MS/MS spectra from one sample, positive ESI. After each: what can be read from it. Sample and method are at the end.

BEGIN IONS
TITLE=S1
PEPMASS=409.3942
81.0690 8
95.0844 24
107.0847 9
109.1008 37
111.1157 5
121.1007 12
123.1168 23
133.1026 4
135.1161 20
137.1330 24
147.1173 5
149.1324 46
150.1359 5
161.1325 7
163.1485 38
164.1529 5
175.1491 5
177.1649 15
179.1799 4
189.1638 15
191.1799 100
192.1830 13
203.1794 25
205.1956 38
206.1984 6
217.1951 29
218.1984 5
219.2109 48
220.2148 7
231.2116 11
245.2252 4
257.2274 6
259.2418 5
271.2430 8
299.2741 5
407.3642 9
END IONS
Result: No confident match or formula. Retention time: 1098 s.

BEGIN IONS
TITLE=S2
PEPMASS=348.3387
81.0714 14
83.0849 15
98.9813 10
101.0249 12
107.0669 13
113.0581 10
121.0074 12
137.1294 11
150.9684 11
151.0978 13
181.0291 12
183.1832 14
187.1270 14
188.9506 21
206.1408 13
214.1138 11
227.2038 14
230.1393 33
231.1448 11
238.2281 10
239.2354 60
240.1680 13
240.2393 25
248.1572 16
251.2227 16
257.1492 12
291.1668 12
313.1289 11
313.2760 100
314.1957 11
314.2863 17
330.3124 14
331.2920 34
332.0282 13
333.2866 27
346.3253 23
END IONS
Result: Low-mass fragments fit 83.0849 C6H11+, 81.0714 C6H9+. Retention time: 1097 s.

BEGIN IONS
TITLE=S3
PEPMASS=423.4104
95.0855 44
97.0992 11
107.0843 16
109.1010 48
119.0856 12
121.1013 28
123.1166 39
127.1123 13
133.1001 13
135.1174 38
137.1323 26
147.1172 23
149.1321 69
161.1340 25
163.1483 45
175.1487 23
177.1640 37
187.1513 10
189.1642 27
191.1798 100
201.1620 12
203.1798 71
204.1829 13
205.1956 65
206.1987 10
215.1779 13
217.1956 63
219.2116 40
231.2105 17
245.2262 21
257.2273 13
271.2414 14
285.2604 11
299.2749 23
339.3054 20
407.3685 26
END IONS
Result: Low-mass fragments fit 97.0992 C7H13+. Retention time: 1094 s.

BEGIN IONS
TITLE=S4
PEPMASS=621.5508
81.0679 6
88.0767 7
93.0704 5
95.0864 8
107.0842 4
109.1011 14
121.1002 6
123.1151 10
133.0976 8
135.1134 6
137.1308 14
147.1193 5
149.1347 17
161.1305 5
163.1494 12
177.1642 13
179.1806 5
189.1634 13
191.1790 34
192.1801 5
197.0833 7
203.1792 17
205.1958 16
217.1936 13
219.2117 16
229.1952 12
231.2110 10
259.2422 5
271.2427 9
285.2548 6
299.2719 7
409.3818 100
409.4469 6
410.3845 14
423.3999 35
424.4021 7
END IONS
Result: Low-mass fragments fit 95.0864 C7H11+, 88.0767 C4H10NO+. Retention time: 1092 s.

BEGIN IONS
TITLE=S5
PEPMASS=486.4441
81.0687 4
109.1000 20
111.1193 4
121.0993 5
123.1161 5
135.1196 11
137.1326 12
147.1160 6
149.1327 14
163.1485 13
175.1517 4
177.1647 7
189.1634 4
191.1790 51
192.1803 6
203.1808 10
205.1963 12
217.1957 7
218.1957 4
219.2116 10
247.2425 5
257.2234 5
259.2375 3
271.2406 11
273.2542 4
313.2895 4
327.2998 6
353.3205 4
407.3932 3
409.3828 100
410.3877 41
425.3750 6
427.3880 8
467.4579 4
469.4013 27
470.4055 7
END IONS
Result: Unassigned. Retention time: 1090 s.

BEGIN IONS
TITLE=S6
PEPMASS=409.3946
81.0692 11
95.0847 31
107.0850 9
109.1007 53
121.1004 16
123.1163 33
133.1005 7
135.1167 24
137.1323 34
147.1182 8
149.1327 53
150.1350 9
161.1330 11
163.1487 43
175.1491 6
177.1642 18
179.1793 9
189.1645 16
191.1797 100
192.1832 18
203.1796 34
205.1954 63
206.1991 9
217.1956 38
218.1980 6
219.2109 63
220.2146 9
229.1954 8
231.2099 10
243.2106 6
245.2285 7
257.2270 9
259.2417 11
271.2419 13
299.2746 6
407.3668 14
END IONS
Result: No annotation. Retention time: 1091 s.

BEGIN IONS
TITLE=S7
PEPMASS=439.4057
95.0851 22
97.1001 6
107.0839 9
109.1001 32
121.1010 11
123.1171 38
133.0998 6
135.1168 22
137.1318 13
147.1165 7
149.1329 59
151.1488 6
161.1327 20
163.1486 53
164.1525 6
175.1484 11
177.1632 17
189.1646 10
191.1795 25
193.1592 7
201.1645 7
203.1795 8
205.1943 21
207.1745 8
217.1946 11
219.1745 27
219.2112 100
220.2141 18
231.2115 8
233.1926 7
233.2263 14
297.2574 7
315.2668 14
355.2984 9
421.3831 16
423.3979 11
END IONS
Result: Low-mass fragments fit 151.1488 C11H19+, 97.1001 C7H13+. Tentative formulas, best first: C30H51N2+ (79% of fragment height). Retention time: 1088 s.

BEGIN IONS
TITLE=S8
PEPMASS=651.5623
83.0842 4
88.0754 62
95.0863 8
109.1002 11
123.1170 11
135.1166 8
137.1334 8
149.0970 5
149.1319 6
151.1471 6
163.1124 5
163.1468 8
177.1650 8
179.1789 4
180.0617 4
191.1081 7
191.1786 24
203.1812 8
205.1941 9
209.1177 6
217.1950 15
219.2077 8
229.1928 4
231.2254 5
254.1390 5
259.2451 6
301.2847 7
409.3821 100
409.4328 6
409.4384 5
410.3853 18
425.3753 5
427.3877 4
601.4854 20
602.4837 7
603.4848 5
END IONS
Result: Low-mass fragments fit 95.0863 C7H11+, 88.0754 C4H10NO+. Retention time: 1096 s.

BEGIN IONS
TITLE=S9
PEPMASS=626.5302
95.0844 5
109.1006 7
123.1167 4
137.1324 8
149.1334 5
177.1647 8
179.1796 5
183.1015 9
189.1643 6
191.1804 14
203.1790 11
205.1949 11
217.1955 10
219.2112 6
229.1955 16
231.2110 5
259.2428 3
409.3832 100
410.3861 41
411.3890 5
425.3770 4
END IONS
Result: Ion formula probably C37H72NO6+. This scan alone may not settle the call. Some main peaks are unassigned, so the spectrum may be mixed. Retention time: 1094 s.

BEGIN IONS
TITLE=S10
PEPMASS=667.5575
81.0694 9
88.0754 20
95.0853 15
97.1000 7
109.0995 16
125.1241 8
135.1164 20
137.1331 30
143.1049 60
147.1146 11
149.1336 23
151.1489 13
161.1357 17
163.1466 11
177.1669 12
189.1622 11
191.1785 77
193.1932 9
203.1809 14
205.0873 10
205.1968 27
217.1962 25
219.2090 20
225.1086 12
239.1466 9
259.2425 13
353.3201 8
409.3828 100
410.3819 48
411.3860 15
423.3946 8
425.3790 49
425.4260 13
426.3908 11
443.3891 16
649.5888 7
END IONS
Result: Low-mass fragments fit 151.1489 C11H19+, 97.1000 C7H13+, 88.0754 C4H10NO+. Retention time: 1102 s.

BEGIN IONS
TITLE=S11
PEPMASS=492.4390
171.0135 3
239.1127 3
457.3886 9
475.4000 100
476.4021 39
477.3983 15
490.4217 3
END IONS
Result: Ion formula probably C29H59NNaO3+. Another ion of the same compound would help confirm this. Retention time: 1098 s.

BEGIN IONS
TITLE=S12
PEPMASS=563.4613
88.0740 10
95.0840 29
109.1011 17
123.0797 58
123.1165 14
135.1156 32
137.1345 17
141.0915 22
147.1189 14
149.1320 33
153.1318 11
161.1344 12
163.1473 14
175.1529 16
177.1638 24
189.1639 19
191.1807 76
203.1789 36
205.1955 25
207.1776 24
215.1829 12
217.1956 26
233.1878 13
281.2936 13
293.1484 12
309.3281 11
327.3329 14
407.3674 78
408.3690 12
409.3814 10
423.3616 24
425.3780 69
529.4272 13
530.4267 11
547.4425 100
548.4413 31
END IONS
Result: Low-mass fragments fit 88.0740 C4H10NO+. Retention time: 1089 s.

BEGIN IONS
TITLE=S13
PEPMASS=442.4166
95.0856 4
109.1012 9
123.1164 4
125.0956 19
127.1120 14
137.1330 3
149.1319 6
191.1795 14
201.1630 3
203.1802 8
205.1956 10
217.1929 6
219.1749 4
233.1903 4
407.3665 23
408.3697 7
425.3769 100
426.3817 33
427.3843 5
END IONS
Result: Tentative formulas, best first: C29H52N3+ (85% of fragment height). Retention time: 1096 s.

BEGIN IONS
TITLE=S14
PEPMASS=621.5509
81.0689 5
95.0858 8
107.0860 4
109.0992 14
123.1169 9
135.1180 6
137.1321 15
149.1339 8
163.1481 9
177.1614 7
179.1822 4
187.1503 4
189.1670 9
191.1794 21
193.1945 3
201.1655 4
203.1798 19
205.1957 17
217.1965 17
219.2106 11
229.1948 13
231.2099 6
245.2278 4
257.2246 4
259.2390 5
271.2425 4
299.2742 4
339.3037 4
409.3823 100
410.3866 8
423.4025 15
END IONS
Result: Low-mass fragments fit 95.0858 C7H11+. Retention time: 1095 s.

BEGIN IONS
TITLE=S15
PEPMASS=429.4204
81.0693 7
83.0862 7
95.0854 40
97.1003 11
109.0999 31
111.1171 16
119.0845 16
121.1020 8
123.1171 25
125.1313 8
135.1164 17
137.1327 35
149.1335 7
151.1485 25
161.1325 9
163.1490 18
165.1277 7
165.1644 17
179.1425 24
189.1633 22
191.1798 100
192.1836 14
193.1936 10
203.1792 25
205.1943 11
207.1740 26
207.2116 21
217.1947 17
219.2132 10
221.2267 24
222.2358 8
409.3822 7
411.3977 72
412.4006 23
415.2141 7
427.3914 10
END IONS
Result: Low-mass fragments fit 165.1644 C12H21+, 151.1485 C11H19+, 125.1313 C9H17+, 111.1171 C8H15+, 97.1003 C7H13+, 83.0862 C6H11+. Retention time: 1098 s.

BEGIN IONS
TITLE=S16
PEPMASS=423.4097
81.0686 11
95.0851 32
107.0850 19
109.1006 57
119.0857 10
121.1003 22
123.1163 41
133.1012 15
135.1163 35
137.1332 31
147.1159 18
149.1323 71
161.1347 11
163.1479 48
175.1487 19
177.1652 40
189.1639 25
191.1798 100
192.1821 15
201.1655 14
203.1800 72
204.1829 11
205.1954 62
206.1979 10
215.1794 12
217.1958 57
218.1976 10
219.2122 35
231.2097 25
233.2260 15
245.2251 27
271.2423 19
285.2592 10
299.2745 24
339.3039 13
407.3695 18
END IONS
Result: No annotation. Retention time: 1092 s.

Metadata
Sample origin: Euphorbia globosa
Acquired on: Maxis II q-TOF
Preparation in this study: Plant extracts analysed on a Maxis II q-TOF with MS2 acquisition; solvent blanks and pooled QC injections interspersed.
Data set: Various plant parts
MassIVE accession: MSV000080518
